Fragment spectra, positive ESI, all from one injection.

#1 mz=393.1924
**very strong** 315.159 [C19H23O4+ loss of C2H6O3], 393.191 [C21H29O7+ (precursor)]
**strong** 185.096 [C13H13O+], 213.127 [C15H17O+ loss of C6H12O6], 227.107 [C15H15O2+ loss of C6H14O5], 227.143 [C16H19O+ loss of C5H10O6], 237.127, 241.123 [C16H17O2+ loss of C5H12O5], 255.138 [C17H19O2+ loss of C4H10O5], 269.154 [C18H21O2+ loss of C3H8O5], 273.148 [C17H21O3+ loss of C4H8O4], 283.133 [C18H19O3+ loss of C3H10O4], 287.161, 297.148 [C19H21O3+ loss of C2H8O4], 301.143 [C18H21O4+ loss of C3H8O3], 315.122 [C18H19O5+ loss of C3H10O2], 329.175 [C20H25O4+ loss of CH2O2 + H2O], 333.170 [C19H25O5+ loss of C2H4O2], 343.154 [C20H23O5+ loss of CH6O2], 347.186 [C20H27O5+ loss of CH2O2], 361.165 [C20H25O6+ loss of CH4O], 375.180 [C21H27O6+ loss of H2O]
Best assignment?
Likely formula C21H28O7 ([M+H]+, ion C21H29O7+). Observed at 307 s.

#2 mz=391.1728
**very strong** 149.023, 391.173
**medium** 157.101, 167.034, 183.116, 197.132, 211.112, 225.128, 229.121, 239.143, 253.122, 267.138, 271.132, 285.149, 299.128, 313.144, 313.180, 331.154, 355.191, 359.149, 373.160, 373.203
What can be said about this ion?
Precursor loses C6H10O5 to 229.121. Low-mass fragments fit 157.101 C12H13+. Candidate ion formulas, none certain: C19H28NaO7+ 0.33. Observed at 311 s.

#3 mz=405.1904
**very strong** 405.190 [C22H29O7+ (precursor)]
**strong** 327.159 [C20H23O4+ loss of C2H6O3], 387.179 [C22H27O6+ loss of H2O]
**medium** 157.101 [C12H13+], 211.112 [C15H15O+ loss of C7H14O6], 225.127 [C16H17O+ loss of C6H12O6], 239.143 [C17H19O+ loss of C5H10O6], 253.123 [C17H17O2+ loss of C5H12O5], 267.138 [C18H19O2+ loss of C4H10O5], 281.153 [C19H21O2+ loss of C3H8O5], 285.148 [C18H21O3+ loss of C4H8O4], 295.133 [C19H19O3+ loss of C3H10O4], 299.164 [C19H23O3+ loss of C3H6O4], 309.148 [C20H21O3+ loss of C2H8O4], 313.143 [C19H21O4+ loss of C3H8O3], 326.972, 341.175 [C21H25O4+ loss of CH2O2 + H2O], 345.170 [C20H25O5+ loss of C2H4O2], 355.154 [C21H23O5+ loss of CH6O2], 359.185 [C21H27O5+ loss of CH2O2], 369.168 [C22H25O5+ loss of 2 H2O], 373.165 [C21H25O6+ loss of CH4O]
Which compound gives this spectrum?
Likely formula C22H28O7 ([M+H]+, ion C22H29O7+). Observed at 312 s.

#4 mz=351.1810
**very strong** 231.138 [C15H19O2+ loss of C4H8O4], 245.153 [C16H21O2+ loss of C3H6O4], 273.148 [C17H21O3+ loss of C2H6O3], 319.154 [C18H23O5+ loss of CH4O], 333.169 [C19H25O5+ loss of H2O], 351.180 [C19H27O6+ (precursor)]
**strong** 157.101 [C12H13+ loss of C7H14O6], 159.117 [C12H15+ loss of C7H12O6], 171.117 [C13H15+ loss of C6H12O6], 185.132 [C14H17+ loss of C5H10O6], 203.106 [C13H15O2+ loss of C6H12O4], 213.127 [C15H17O+ loss of C4H10O5], 217.122 [C14H17O2+ loss of C5H10O4], 227.143 [C16H19O+ loss of C3H8O5], 245.117 [C15H17O3+ loss of C4H10O3], 255.138 [C17H19O2+ loss of C2H8O4], 287.164 [C18H23O3+ loss of CH2O2 + H2O], 291.123 [C16H19O5+ loss of C3H8O], 291.159 [C17H23O4+ loss of C2H4O2], 301.143 [C18H21O4+ loss of CH6O2], 305.175 [C18H25O4+ loss of CH2O2], 315.159 [C19H23O4+ loss of 2 H2O]
Identity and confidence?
Likely formula C19H26O6 ([M+H]+, ion C19H27O6+). Observed at 313 s.

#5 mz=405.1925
**very strong** 405.190 [C22H29O7+ (precursor)]
**strong** 327.159 [C20H23O4+ loss of C2H6O3]
**medium** 119.086 [C9H11+], 171.116 [C13H15+], 183.116 [C14H15+], 211.112 [C15H15O+ loss of C7H14O6], 215.106 [C14H15O2+ loss of C8H14O5], 225.128 [C16H17O+ loss of C6H12O6], 253.122 [C17H17O2+ loss of C5H12O5], 267.138 [C18H19O2+ loss of C4H10O5], 271.133 [C17H19O3+ loss of C5H10O4], 281.153 [C19H21O2+ loss of C3H8O5], 285.149 [C18H21O3+ loss of C4H8O4], 295.133 [C19H19O3+ loss of C3H10O4], 299.165 [C19H23O3+ loss of C3H6O4], 309.148 [C20H21O3+ loss of C2H8O4], 313.143 [C19H21O4+ loss of C3H8O3], 345.170 [C20H25O5+ loss of C2H4O2], 355.153 [C21H23O5+ loss of CH6O2], 359.187, 373.165 [C21H25O6+ loss of CH4O], 387.178
What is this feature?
Likely formula C22H28O7 ([M+H]+, ion C22H29O7+). Observed at 315 s.

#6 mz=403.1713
**very strong** 403.173 [C20H28NaO7+ (precursor)]
**medium** 105.070 [C8H9+], 119.085 [C9H11+], 157.101 [C12H13+], 171.116 [C13H15+], 209.133 [C16H17+ loss of C4H11NaO7], 227.107 [C15H15O2+ loss of C5H13NaO5], 237.130, 255.138 [C17H19O2+ loss of C3H9NaO5], 283.134 [C18H19O3+ loss of C2H9NaO4], 283.165, 297.148 [C19H21O3+ loss of CH7NaO4], 297.184, 325.143 [C20H21O4+ loss of H7NaO3], 325.179, 339.196, 343.190, 357.206, 367.190, 371.148, 371.187, 385.204
What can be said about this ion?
Likely formula C20H28O7 ([M+Na]+, ion C20H28NaO7+). Class: Prenol lipids. Observed at 321 s.

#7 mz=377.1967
**very strong** 299.164 [C19H23O3+ loss of C2H6O3], 359.185 [C21H27O5+ loss of H2O], 377.196 [C21H29O6+ (precursor)]
**strong** 157.101 [C12H13+], 171.117 [C13H15+], 211.147 [C16H19+ loss of C5H10O6], 225.128 [C16H17O+ loss of C5H12O5], 229.122 [C15H17O2+ loss of C6H12O4], 239.107, 239.143 [C17H19O+ loss of C4H10O5], 253.159 [C18H21O+ loss of C3H8O5], 257.154 [C17H21O2+ loss of C4H8O4], 271.169 [C18H23O2+ loss of C3H6O4], 281.154 [C19H21O2+ loss of C2H8O4], 285.149 [C18H21O3+ loss of C3H8O3], 299.128 [C18H19O4+ loss of C3H10O2], 313.180 [C20H25O3+ loss of CH2O2 + H2O], 317.175 [C19H25O4+ loss of C2H4O2], 327.159 [C20H23O4+ loss of CH6O2], 331.191 [C20H27O4+ loss of CH2O2], 341.175 [C21H25O4+ loss of 2 H2O], 345.170 [C20H25O5+ loss of CH4O]
What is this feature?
Likely formula C21H28O6 ([M+H]+, ion C21H29O6+). Observed at 321 s.

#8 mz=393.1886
**very strong** 393.189 [C21H29O7+ (precursor)]
**strong** 119.085 [C9H11+], 171.117 [C13H15+], 199.112 [C14H15O+ loss of C7H14O6], 213.127 [C15H17O+ loss of C6H12O6], 215.107 [C14H15O2+ loss of C7H14O5], 227.107 [C15H15O2+ loss of C6H14O5], 227.142 [C16H19O+ loss of C5H10O6], 241.122 [C16H17O2+ loss of C5H12O5], 255.138 [C17H19O2+ loss of C4H10O5], 269.154 [C18H21O2+ loss of C3H8O5], 273.149 [C17H21O3+ loss of C4H8O4], 283.133 [C18H19O3+ loss of C3H10O4], 287.164 [C18H23O3+ loss of C3H6O4], 297.148 [C19H21O3+ loss of C2H8O4], 301.143 [C18H21O4+ loss of C3H8O3], 315.159 [C19H23O4+ loss of C2H6O3], 333.170 [C19H25O5+ loss of C2H4O2], 343.154 [C20H23O5+ loss of CH6O2], 361.164 [C20H25O6+ loss of CH4O], 375.179
**medium** 135.080 [C9H11O+]
Annotation?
Likely formula C21H28O7 ([M+H]+, ion C21H29O7+). Observed at 325 s.

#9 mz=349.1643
**very strong** 229.122 [C15H17O2+ loss of C4H8O4], 332.194, 349.163 [C19H25O6+ (precursor)]
**strong** 157.101 [C12H13+ loss of C7H12O6], 159.117 [C12H15+ loss of C7H10O6], 171.117 [C13H15+ loss of C6H10O6], 201.127 [C14H17O+ loss of C5H8O5], 211.112 [C15H15O+ loss of C4H10O5], 215.107 [C14H15O2+ loss of C5H10O4], 243.138 [C16H19O2+ loss of C3H6O4], 257.117 [C16H17O3+ loss of C3H8O3], 257.154 [C17H21O2+ loss of C2H4O4], 271.133 [C17H19O3+ loss of C2H6O3], 271.169 [C18H23O2+ loss of CH2O4], 285.185, 289.143 [C17H21O4+ loss of C2H4O2], 299.128 [C18H19O4+ loss of CH6O2], 303.195, 313.180, 317.138 [C18H21O5+ loss of CH4O], 317.174, 331.191
What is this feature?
Composition C19H25O6+; not identified further. Observed at 326 s.

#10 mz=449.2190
**very strong** 449.220 [C25H29N4O4+ (precursor)]
**strong** 107.086 [C8H11+], 371.186 [C23H23N4O+ loss of C2H6O3]
**medium** 93.070 [C7H9+], 95.086 [C7H11+], 105.070 [C8H9+], 119.085 [C9H11+], 121.101 [C9H13+], 157.101 [C12H13+], 159.081 [C11H11O+], 171.116 [C13H15+], 229.122 [C15H17O2+], 241.122 [C16H17O2+], 269.117 [C17H17O3+ loss of C8H12N4O], 279.138 [C19H19O2+ loss of C6H10N4O2], 297.148 [C19H21O3+ loss of C6H8N4O], 311.164 [C20H23O3+ loss of C5H6N4O], 339.160, 353.175, 357.168 [C19H23N3O4+•], 399.179, 431.204
Annotation?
Best ion formula, uncertain: C25H29N4O4+. Observed at 326 s.

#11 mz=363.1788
**very strong** 285.148 [C18H21O3+ loss of C2H6O3], 363.179 [C20H27O6+ (precursor)]
**strong** 157.101 [C12H13+], 171.117 [C13H15+ loss of C7H12O6], 185.133 [C14H17+ loss of C6H10O6], 197.132 [C15H17+ loss of C5H10O6], 225.127 [C16H17O+ loss of C4H10O5], 229.123 [C15H17O2+ loss of C5H10O4], 239.143 [C17H19O+ loss of C3H8O5], 243.138 [C16H19O2+ loss of C4H8O4], 253.123, 257.154 [C17H21O2+ loss of C3H6O4], 267.138 [C18H19O2+ loss of C2H8O4], 271.133 [C17H19O3+ loss of C3H8O3], 271.170 [C18H23O2+ loss of C2H4O4], 303.159 [C18H23O4+ loss of C2H4O2], 313.143 [C19H21O4+ loss of CH6O2], 317.174 [C19H25O4+ loss of CH2O2], 331.154 [C19H23O5+ loss of CH4O], 345.169 [C20H25O5+ loss of H2O], 345.207
**medium** 119.086 [C9H11+]
Annotation?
Likely formula C20H26O6 ([M+H]+, ion C20H27O6+). Observed at 329 s.

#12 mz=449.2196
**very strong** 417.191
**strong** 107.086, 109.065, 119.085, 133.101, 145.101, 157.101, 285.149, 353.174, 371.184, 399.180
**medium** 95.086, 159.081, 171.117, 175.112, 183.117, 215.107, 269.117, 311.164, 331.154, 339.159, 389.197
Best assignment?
Low-mass fragments fit 171.117 C13H15+, 157.101 C12H13+, 145.101 C11H13+, 133.101 C10H13+, 119.085 C9H11+, 109.065 C7H9O+, 107.086 C8H11+, 95.086 C7H11+. Observed at 332 s.

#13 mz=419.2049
**very strong** 419.208 [C23H31O7+ (precursor)]
**medium** 107.086 [C8H11+], 119.086 [C9H11+], 121.101 [C9H13+], 133.101 [C10H13+], 135.080 [C9H11O+], 157.101 [C12H13+], 171.117 [C13H15+], 173.096 [C12H13O+], 185.154 [C11H21O2+], 186.157, 197.132 [C15H17+], 211.111 [C15H15O+], 217.122 [C14H17O2+], 253.159 [C18H21O+ loss of C5H10O6], 267.138 [C18H19O2+ loss of C5H12O5], 281.153 [C19H21O2+ loss of C4H10O5], 327.159 [C20H23O4+ loss of C3H8O3], 341.178, 341.212 [C22H29O3+ loss of CH2O4], 387.181 [C22H27O6+ loss of CH4O], 401.188
Which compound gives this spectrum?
Best ion formula, uncertain: C23H31O7+. A better scan would help confirm this. Observed at 339 s.

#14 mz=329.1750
**very strong** 100.076, 329.174 [C20H25O4+ (precursor)]
**strong** 81.070 [C6H9+], 95.085 [C7H11+], 109.101 [C8H13+], 227.143 [C16H19O+ loss of C4H6O3], 251.142 [C18H19O+ loss of C2H6O3], 269.154 [C18H21O2+ loss of C2H4O2], 279.232, 297.149 [C19H21O3+ loss of CH4O]
**medium** 107.086 [C8H11+], 121.101 [C9H13+], 129.018 [C5H5O4+], 171.080 [C12H11O+ loss of C8H14O3], 171.117 [C13H15+ loss of C7H10O4], 209.133 [C16H17+ loss of C4H8O4], 213.128 [C15H17O+ loss of C5H8O3], 237.127 [C17H17O+ loss of C3H8O3], 255.139, 283.169 [C19H23O2+ loss of CH2O2], 297.299, 311.201
Identity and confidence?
Composition C20H25O4+; not identified further. Observed at 352 s.

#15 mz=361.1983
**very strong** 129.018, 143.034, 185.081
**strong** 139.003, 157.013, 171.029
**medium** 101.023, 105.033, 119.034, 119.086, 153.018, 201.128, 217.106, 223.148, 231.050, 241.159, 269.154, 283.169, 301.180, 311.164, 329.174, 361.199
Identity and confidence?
Low-mass fragments fit 171.029 C7H7O5+, 157.013 C6H5O5+, 143.034 C6H7O4+, 129.018 C5H5O4+, 119.086 C9H11+, 119.034 C4H7O4+, 101.023 C4H5O3+. Candidate ion formulas, none certain: C19H30NaO5+ 0.21. Observed at 353 s.

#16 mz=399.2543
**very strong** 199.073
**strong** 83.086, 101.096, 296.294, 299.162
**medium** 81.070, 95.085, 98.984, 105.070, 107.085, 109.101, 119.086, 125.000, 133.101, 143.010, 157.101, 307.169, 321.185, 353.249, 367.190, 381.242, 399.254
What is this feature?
Best ion formula, uncertain: C25H35O4+. A better scan would help confirm this. Much of the strong signal is not assigned to this ion. Observed at 362 s.

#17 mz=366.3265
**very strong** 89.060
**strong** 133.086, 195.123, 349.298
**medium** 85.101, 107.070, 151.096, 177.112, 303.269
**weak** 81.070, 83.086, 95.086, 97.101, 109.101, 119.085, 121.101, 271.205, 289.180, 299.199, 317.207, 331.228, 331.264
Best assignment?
Low-mass fragments fit 151.096 C6H15O4+, 133.086 C6H13O3+, 107.070 C4H11O3+, 89.060 C4H9O2+, 85.101 C6H13+. Observed at 362 s.

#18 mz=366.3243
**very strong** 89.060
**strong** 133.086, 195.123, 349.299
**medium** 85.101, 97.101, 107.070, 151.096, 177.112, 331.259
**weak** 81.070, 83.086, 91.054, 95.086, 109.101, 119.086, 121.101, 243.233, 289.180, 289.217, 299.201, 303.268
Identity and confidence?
Precursor loses NH3 to 349.299. Low-mass fragments fit 151.096 C6H15O4+, 133.086 C6H13O3+, 107.070 C4H11O3+, 97.101 C7H13+, 89.060 C4H9O2+, 85.101 C6H13+. Observed at 362 s.

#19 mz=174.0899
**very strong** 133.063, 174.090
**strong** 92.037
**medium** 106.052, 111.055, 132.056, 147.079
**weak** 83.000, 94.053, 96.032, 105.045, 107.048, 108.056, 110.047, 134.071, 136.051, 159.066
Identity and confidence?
Precursor loses HCN to 147.079. Low-mass fragments fit 132.056 C7H6N3+. Observed at 365 s.

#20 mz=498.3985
**very strong** 89.060 [C4H9O2+]
**strong** 133.086 [C6H13O3+]
**medium** 85.101 [C6H13+], 177.112 [C8H17O4+], 243.232 [C15H31O2+], 327.202 [C14H31O8+ loss of C11H25N], 481.373 [C25H53O8+ loss of NH3]
**weak** 83.086, 87.044, 97.101, 99.117, 117.091 [C6H13O2+], 155.180, 172.133, 239.150, 287.257
What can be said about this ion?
Tentatively CCCCCCCCCCCOCCOCCOCCOCCOCCOCCOCCO or a related isomer (C25H52O8, [M+NH4]+). Class: Organooxygen compounds. Observed at 368 s.
Possible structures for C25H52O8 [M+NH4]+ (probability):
- CCCCCCCCCCCOCCOCCOCCOCCOCCOCCOCCO (0.56)
- not listed (0.44)

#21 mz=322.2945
**very strong** 89.060, 151.096 [C6H15O4+ loss of C11H25N]
**strong** 133.086
**medium** 85.101 [C6H13+], 107.070 [C4H11O3+], 305.268 [C17H37O4+ loss of NH3]
**weak** 99.117, 165.112
Best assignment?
Tentatively 2-[2-(2-undecoxyethoxy)ethoxy]ethanol, CCCCCCCCCCCOCCOCCOCCO or a related isomer (C17H36O4, [M+NH4]+). Class: Organooxygen compounds. Observed at 368 s.
Possible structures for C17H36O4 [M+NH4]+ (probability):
- 2-[2-(2-undecoxyethoxy)ethoxy]ethanol, CCCCCCCCCCCOCCOCCOCCO (0.69)
- 2-[2-[2-(9-methyldecoxy)ethoxy]ethoxy]ethanol, CC(C)CCCCCCCCOCCOCCOCCO (0.07)
- not listed (0.24)

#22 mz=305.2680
**very strong** 89.060
**strong** 151.096 [C6H15O4+ loss of C11H22]
**medium** 85.101 [C6H13+], 107.070 [C4H11O3+ loss of C13H26O], 133.086
Which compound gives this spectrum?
Likely 2-[2-(2-undecoxyethoxy)ethoxy]ethanol, CCCCCCCCCCCOCCOCCOCCO or a close isomer (C17H36O4, [M+H]+). Class: Organooxygen compounds. Observed at 368 s.
Possible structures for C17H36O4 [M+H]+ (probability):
- 2-[2-(2-undecoxyethoxy)ethoxy]ethanol, CCCCCCCCCCCOCCOCCOCCO (0.71)
- 2-[2-[2-(8-methyldecoxy)ethoxy]ethoxy]ethanol, CCC(C)CCCCCCCOCCOCCOCCO (0.03)
- not listed (0.26)

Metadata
Source given for the study: environmental samples
Mass spectrometer: Q Exactive
Preparation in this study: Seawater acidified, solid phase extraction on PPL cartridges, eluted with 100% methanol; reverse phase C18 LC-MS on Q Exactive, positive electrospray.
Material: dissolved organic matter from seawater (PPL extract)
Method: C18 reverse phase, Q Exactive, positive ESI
Extract: solid phase extraction (PPL), methanol
Study: Lab ETNP 2017 and 2018
